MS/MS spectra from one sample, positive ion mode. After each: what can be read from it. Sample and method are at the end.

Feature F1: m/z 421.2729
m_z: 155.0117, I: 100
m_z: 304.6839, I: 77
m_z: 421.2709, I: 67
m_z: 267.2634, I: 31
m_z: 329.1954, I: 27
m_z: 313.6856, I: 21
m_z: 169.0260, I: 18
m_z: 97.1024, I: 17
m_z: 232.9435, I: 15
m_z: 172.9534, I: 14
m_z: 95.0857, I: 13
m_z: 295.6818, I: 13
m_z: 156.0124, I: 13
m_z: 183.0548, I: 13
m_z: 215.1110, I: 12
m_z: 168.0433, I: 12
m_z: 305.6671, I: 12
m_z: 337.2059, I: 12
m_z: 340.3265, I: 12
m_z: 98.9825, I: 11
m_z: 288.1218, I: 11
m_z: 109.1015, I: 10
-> Fragments with one fitting formula: 109.1015 C8H13+, 95.0857 C7H11+. RT 595 s.

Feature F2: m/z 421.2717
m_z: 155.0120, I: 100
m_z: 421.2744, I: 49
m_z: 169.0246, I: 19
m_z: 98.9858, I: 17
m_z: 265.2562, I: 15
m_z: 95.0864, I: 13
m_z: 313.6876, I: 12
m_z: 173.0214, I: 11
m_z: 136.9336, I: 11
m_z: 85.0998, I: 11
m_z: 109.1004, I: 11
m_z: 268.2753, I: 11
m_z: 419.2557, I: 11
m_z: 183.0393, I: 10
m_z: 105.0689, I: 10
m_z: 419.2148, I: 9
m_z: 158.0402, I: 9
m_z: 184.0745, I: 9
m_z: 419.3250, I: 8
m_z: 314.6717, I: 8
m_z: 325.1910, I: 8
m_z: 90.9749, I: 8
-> Fragments with one fitting formula: 169.0246 C6H5N2O4+, 95.0864 C7H11+. RT 596 s.

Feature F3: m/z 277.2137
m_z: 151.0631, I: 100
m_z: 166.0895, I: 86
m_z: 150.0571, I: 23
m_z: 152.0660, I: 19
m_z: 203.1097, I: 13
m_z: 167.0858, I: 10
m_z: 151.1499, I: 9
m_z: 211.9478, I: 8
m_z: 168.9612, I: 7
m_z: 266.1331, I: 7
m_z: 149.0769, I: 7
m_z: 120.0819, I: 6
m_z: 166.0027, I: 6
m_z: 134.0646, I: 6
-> Ion formula C16H30NaO2+; adduct and structure open. Another ion of the same compound would help confirm this. Much of the strong signal is not assigned to this ion. RT 598 s.

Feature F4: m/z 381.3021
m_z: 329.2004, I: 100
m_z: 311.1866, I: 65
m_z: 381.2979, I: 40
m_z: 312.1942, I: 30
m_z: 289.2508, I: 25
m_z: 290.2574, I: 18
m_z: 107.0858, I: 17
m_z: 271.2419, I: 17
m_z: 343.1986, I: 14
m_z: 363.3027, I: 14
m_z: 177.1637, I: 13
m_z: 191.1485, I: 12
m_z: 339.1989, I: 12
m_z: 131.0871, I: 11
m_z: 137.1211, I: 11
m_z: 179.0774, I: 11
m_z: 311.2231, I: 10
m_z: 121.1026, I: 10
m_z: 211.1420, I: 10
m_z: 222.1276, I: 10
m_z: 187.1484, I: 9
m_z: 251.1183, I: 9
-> Tentative composition C23H41O4+. This scan alone may not settle the call. Much of the strong signal is not assigned to this ion. RT 598 s.

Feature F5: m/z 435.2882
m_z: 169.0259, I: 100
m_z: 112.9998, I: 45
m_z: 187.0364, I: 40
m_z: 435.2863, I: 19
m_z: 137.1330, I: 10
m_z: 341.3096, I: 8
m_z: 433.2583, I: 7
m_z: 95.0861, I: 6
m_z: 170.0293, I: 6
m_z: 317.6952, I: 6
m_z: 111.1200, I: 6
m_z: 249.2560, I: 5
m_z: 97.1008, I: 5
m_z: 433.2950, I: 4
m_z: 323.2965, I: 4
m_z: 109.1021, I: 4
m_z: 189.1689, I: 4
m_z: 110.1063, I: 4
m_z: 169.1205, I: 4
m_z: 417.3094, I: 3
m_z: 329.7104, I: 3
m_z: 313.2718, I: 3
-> Fragments with one fitting formula: 137.1330 C10H17+, 95.0861 C7H11+. RT 599 s.

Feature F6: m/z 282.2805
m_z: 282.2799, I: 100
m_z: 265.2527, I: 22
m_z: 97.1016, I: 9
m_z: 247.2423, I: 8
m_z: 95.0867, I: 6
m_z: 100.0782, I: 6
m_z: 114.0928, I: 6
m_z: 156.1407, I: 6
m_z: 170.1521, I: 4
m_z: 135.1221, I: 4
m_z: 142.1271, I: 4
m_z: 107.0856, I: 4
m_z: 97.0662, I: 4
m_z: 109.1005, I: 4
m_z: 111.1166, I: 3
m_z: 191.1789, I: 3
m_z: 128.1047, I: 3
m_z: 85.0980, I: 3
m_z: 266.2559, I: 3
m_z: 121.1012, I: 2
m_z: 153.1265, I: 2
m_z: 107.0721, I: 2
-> Ion formula C18H36NO+; adduct and structure open. RT 604 s.

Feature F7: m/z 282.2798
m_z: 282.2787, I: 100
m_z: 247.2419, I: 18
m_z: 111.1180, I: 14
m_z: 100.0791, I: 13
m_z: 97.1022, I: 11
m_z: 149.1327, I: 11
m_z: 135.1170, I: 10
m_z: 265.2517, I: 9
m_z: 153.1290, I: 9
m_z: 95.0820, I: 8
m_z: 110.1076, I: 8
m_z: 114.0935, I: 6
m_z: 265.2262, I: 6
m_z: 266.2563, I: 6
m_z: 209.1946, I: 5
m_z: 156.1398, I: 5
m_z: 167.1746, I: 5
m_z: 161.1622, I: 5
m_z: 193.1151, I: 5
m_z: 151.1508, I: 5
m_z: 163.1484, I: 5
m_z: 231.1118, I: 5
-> Ion formula C18H36NO+; adduct and structure open. RT 605 s.

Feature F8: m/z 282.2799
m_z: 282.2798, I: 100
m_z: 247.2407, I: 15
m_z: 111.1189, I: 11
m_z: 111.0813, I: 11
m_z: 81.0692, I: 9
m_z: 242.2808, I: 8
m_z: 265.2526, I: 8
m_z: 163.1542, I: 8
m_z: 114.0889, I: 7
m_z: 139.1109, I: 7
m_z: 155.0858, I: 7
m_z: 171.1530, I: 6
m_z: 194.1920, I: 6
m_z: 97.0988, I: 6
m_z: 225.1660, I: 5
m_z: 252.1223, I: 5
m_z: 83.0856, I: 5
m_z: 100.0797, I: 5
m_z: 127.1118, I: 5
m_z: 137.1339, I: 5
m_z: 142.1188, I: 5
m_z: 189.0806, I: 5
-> Tentative composition C18H36NO+. RT 607 s.

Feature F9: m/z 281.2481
m_z: 263.2378, I: 100, id: C18H31O+ loss of H2O
m_z: 281.2467, I: 41, id: C18H33O2+ (precursor)
m_z: 245.2266, I: 41, id: C18H29+ loss of 2 H2O
m_z: 97.1014, I: 39, id: C7H13+
m_z: 111.1171, I: 32, id: C8H15+
m_z: 83.0853, I: 31, id: C6H11+
m_z: 264.2404, I: 27
m_z: 125.1321, I: 18, id: C9H17+
m_z: 151.1121, I: 17, id: C10H15O+
m_z: 179.1428, I: 16, id: C12H19O+
m_z: 139.1483, I: 15, id: C10H19+
m_z: 207.1731, I: 15
m_z: 246.2308, I: 14
m_z: 123.1184, I: 14
m_z: 165.1282, I: 13, id: C11H17O+
m_z: 109.1007, I: 13, id: C8H13+
m_z: 121.1012, I: 12, id: C9H13+
m_z: 81.0712, I: 12, id: C6H9+
m_z: 135.1171, I: 11, id: C10H15+
m_z: 149.1304, I: 11
m_z: 221.2266, I: 11, id: C16H29+ loss of C2H4O2
m_z: 133.1023, I: 10, id: C10H13+
-> C18H33O2+; most likely C18H32O2 as [M+H]+. No structure assigned. Likely class: Fatty Acyls. RT 612 s.

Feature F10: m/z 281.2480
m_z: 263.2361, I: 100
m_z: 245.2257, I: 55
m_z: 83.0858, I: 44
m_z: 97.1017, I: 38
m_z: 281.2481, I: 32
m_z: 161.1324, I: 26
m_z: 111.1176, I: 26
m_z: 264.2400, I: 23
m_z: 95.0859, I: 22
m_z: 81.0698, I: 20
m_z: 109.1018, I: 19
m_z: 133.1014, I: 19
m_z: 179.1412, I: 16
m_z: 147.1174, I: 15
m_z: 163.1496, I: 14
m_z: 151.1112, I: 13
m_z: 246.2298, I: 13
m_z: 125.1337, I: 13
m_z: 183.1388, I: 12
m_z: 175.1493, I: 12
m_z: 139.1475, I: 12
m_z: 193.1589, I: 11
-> Ion formula C18H33O2+; adduct and structure open. This scan alone may not settle the call. RT 613 s.

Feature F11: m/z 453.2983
m_z: 341.3059, I: 100, id: C21H41O3+
m_z: 169.0265, I: 62, id: C4H10O5P+
m_z: 435.2854, I: 30
m_z: 342.3106, I: 18
m_z: 113.0006, I: 13, id: CH6O4P+
m_z: 436.2910, I: 9
m_z: 187.0387, I: 6
m_z: 285.2799, I: 3
m_z: 435.2276, I: 3
-> A weak lead: LPA 19:0, C22H45O7P, [M+H]+. Another ion of the same compound would help confirm this. RT 623 s.

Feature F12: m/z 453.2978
m_z: 341.3053, I: 100, id: C21H41O3+
m_z: 169.0257, I: 85, id: C4H10O5P+
m_z: 435.2889, I: 50, id: C22H44O6P+ loss of H2O
m_z: 342.3086, I: 22
m_z: 112.9995, I: 21, id: CH6O4P+
m_z: 187.0390, I: 8
m_z: 436.2906, I: 7
m_z: 267.2690, I: 4
m_z: 341.2224, I: 2
-> Tentatively CCCCCCCCCCCCCCCCCC(=O)OCC(O)COP(=O)(O)OC or a related isomer (C22H45O7P, [M+H]+). RT 624 s.
Chance of each structure for C22H45O7P [M+H]+: CCCCCCCCCCCCCCCCCC(=O)OCC(O)COP(=O)(O)OC 38%; CCCCCCCCCCCCCCCCCC(=O)OC(CO)COP(=O)(O)OC (in silico) 3%; not listed 59%

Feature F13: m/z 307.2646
m_z: 307.2643, I: 100, id: C20H35O2+ (precursor)
m_z: 95.0864, I: 38, id: C7H11+
m_z: 109.1022, I: 35, id: C8H13+
m_z: 81.0698, I: 22, id: C6H9+
m_z: 165.1643, I: 14, id: C12H21+
m_z: 209.1558, I: 13
m_z: 151.1502, I: 12
m_z: 137.1315, I: 12
m_z: 123.1160, I: 10
m_z: 289.2541, I: 9, id: C20H33O+ loss of H2O
m_z: 135.1160, I: 7
m_z: 181.1230, I: 7, id: C11H17O2+
m_z: 195.1406, I: 6
m_z: 271.2428, I: 6, id: C20H31+ loss of 2 H2O
m_z: 187.1483, I: 6
m_z: 145.1042, I: 6
m_z: 121.1020, I: 6, id: C9H13+
m_z: 237.1853, I: 6, id: C15H25O2+ loss of C5H10
m_z: 223.1699, I: 5, id: C14H23O2+ loss of C6H12
m_z: 111.1222, I: 5
m_z: 167.1437, I: 5, id: C11H19O+
m_z: 183.1376, I: 5
-> C20H35O2+; most likely C20H34O2 as [M+H]+. No structure assigned. RT 628 s.

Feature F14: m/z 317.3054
m_z: 75.0451, I: 100, id: C3H7O2+
m_z: 93.0553, I: 70, id: C3H9O3+
m_z: 85.0996, I: 20
m_z: 99.1175, I: 17, id: C7H15+
m_z: 86.0776, I: 9
m_z: 111.1188, I: 9
m_z: 185.1311, I: 9
m_z: 111.0693, I: 8
m_z: 189.9298, I: 8
m_z: 136.1720, I: 8
m_z: 76.0484, I: 7
m_z: 128.1526, I: 7
m_z: 81.0701, I: 7, id: C6H9+
m_z: 315.1524, I: 6
m_z: 264.9518, I: 5
m_z: 282.3142, I: 5
m_z: 184.0340, I: 4
-> A weak lead: MG O-16:0, C19H40O3, [M+H]+. This scan alone may not settle the call. RT 633 s.

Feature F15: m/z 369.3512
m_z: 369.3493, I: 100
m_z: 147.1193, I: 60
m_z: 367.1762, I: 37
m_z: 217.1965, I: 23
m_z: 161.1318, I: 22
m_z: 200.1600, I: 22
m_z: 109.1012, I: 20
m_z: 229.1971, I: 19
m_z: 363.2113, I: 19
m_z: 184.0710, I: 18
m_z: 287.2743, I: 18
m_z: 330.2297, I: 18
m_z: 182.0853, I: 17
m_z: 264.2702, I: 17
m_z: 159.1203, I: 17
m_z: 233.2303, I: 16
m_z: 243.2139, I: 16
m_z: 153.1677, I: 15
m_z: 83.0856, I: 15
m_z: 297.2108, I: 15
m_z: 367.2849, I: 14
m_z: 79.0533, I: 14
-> Fragments with one fitting formula: 109.1012 C8H13+, 83.0856 C6H11+. RT 633 s.

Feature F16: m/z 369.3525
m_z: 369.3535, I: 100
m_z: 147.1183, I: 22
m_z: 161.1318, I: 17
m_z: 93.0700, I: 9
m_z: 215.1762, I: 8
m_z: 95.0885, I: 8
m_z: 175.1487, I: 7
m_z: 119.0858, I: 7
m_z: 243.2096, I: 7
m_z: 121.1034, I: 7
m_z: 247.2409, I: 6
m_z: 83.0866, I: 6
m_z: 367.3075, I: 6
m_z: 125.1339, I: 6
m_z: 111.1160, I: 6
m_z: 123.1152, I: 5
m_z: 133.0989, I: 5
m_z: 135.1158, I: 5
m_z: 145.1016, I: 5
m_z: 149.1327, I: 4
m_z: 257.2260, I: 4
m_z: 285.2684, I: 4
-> Ion formula C27H45+; adduct and structure open. RT 640 s.

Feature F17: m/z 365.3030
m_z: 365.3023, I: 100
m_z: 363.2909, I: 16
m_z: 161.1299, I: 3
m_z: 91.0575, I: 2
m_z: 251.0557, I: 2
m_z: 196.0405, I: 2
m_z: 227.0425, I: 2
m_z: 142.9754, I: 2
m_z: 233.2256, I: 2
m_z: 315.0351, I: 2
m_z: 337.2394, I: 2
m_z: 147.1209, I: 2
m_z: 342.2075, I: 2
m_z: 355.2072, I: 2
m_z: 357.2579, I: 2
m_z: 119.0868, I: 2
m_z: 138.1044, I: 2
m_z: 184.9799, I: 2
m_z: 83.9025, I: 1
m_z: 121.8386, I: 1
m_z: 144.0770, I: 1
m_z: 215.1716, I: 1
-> Fragments with one fitting formula: 144.0770 C5H10N3O2+. RT 643 s.

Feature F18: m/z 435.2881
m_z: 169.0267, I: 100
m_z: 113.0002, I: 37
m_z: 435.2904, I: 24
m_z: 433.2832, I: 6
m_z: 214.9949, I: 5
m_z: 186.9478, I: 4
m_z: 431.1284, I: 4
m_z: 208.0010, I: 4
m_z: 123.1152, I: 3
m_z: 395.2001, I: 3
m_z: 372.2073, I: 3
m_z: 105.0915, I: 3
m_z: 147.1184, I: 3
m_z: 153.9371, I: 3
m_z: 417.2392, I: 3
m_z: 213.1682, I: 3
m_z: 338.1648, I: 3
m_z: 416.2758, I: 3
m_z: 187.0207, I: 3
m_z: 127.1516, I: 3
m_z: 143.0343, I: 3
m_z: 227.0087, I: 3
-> Candidate ion formulas, none certain: C22H44O6P+, score 0.23. RT 644 s.

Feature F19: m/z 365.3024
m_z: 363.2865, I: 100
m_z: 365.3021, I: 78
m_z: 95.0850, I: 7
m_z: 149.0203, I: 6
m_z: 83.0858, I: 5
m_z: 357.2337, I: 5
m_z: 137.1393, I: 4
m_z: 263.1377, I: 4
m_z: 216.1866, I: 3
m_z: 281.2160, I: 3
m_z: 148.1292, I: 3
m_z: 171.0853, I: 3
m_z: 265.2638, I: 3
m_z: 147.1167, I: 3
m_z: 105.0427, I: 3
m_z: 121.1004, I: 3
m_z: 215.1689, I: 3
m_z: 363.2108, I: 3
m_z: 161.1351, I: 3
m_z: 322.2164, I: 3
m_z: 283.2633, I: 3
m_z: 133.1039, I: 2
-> Candidate ion formulas, none certain: C18H41N2O5+, score 0.10. RT 646 s.

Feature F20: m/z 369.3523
m_z: 369.3528, I: 100, id: C27H45+ (precursor)
m_z: 147.1166, I: 24, id: C11H15+
m_z: 161.1326, I: 20, id: C12H17+
m_z: 135.1174, I: 11, id: C10H15+
m_z: 149.1320, I: 7, id: C11H17+
m_z: 243.2117, I: 7, id: C18H27+
m_z: 215.1804, I: 7, id: C16H23+
m_z: 109.1007, I: 6, id: C8H13+
m_z: 175.1464, I: 6
m_z: 287.2751, I: 6, id: C21H35+ loss of C6H10
m_z: 189.1639, I: 5, id: C14H21+
m_z: 81.0713, I: 5
m_z: 123.1174, I: 5, id: C9H15+
m_z: 95.0860, I: 5, id: C7H11+
m_z: 259.2438, I: 5, id: C19H31+
m_z: 107.0865, I: 5, id: C8H11+
m_z: 233.2279, I: 5, id: C17H29+
m_z: 119.0865, I: 5, id: C9H11+
m_z: 133.1007, I: 4, id: C10H13+
m_z: 203.1784, I: 4
m_z: 137.1335, I: 4, id: C10H17+
m_z: 229.1931, I: 4
-> Tentatively Cholesterol, CC(C)CCCC(C)C1CCC2C3CC=C4CC(O)CCC4(C)C3CCC12C or a related isomer (C27H46O, [M+H-H2O]+). Likely class: Steroids and steroid derivatives. RT 647 s.
Chance of each structure for C27H46O [M+H-H2O]+: Cholesterol, CC(C)CCCC(C)C1CCC2C3CC=C4CC(O)CCC4(C)C3CCC12C 30%; not listed 70%

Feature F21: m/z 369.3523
m_z: 369.3521, I: 100, id: C27H45+ (precursor)
m_z: 161.1323, I: 24, id: C12H17+
m_z: 147.1167, I: 20, id: C11H15+
m_z: 135.1170, I: 13, id: C10H15+
m_z: 109.1015, I: 11, id: C8H13+
m_z: 215.1788, I: 9
m_z: 81.0704, I: 8, id: C6H9+
m_z: 175.1496, I: 8, id: C13H19+
m_z: 133.1012, I: 6, id: C10H13+
m_z: 149.1317, I: 6
m_z: 119.0861, I: 6, id: C9H11+
m_z: 83.0881, I: 6
m_z: 121.1012, I: 5, id: C9H13+
m_z: 95.0858, I: 5, id: C7H11+
m_z: 257.2285, I: 4
m_z: 233.2272, I: 4, id: C17H29+
m_z: 203.1794, I: 4, id: C15H23+
m_z: 201.1624, I: 4
m_z: 217.1960, I: 4, id: C16H25+
m_z: 123.1177, I: 4, id: C9H15+
m_z: 229.1946, I: 4
m_z: 97.1013, I: 4, id: C7H13+
-> Tentatively Cholesterol, CC(C)CCCC(C)C1CCC2C3CC=C4CC(O)CCC4(C)C3CCC12C or a related isomer (C27H46O, [M+H-H2O]+). RT 649 s.
Chance of each structure for C27H46O [M+H-H2O]+: Cholesterol, CC(C)CCCC(C)C1CCC2C3CC=C4CC(O)CCC4(C)C3CCC12C 30%; not listed 70%

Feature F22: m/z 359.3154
m_z: 341.3075, I: 100, id: C21H41O3+ loss of H2O
m_z: 267.2675, I: 43
m_z: 85.1010, I: 35, id: C6H13+
m_z: 97.0989, I: 16
m_z: 95.0845, I: 15
m_z: 109.0984, I: 15
m_z: 285.2788, I: 13, id: C18H37O2+ loss of C3H6O2
m_z: 137.1358, I: 12
m_z: 342.2991, I: 12
m_z: 99.1185, I: 12
m_z: 111.1179, I: 11, id: C8H15+
m_z: 342.3275, I: 11
m_z: 268.2798, I: 9
m_z: 86.1027, I: 9
m_z: 210.1378, I: 8
m_z: 247.2386, I: 7
m_z: 267.2007, I: 7
m_z: 207.1336, I: 7
m_z: 282.9561, I: 6
m_z: 357.2850, I: 6
m_z: 353.1801, I: 6
m_z: 92.0540, I: 6
-> A weak lead: MG 18:0, C21H42O4, [M+H]+. RT 656 s.

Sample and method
Sample origin: Mus musculus
Acquired on: Bruker impact HD (Q-TOF)
Preparation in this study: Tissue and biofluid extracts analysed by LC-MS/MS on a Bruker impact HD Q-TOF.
Sample: time: embryonic day 17.5; treatment: saline (vehicle control); material: colon
Data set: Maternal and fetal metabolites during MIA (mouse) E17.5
Tags: Microbiome, pregnancy, fetomaternal
